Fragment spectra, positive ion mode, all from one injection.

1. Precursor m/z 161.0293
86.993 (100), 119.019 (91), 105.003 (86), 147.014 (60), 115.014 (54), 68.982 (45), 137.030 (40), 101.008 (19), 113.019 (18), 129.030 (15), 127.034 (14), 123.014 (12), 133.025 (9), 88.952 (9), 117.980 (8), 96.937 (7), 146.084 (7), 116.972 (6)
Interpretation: Reads as magnesium adduct ion (MgC5H8NO2Na+). Eluted at 12.9 min. Energy setting: 60.

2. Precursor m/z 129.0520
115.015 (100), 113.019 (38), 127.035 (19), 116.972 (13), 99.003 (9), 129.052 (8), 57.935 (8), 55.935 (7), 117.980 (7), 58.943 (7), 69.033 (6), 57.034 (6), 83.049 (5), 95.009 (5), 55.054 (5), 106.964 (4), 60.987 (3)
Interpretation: C4H10NaO3+; most likely C4H10O3 as [M+Na]+. No structure assigned. Much of the strong signal is not assigned to this ion. Eluted at 12.9 min. Energy setting: 60.

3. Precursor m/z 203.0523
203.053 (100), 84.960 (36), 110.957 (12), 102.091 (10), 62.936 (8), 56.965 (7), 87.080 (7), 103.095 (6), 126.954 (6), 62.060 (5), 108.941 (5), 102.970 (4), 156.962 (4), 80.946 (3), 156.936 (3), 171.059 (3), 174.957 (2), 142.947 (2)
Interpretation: Reads as calcium adduct ion (CaC6H15N2OS+). Eluted at 12.8 min. Energy setting: 60.

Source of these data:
Source: Quercus ilex
Mass spectrometer: Thermo Q Exactive Orbitrap
Study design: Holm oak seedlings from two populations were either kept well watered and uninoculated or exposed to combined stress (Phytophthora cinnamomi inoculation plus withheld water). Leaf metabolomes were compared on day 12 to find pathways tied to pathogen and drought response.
Run details: time: day 12; method: positive mode; treatment: combined stress (P. cinnamomi inoculation plus drought); material: leaf; chromatography: Reversed phase; ACQUITY UPLC BEH C18 (100 x 2.1mm,1.7um)
Data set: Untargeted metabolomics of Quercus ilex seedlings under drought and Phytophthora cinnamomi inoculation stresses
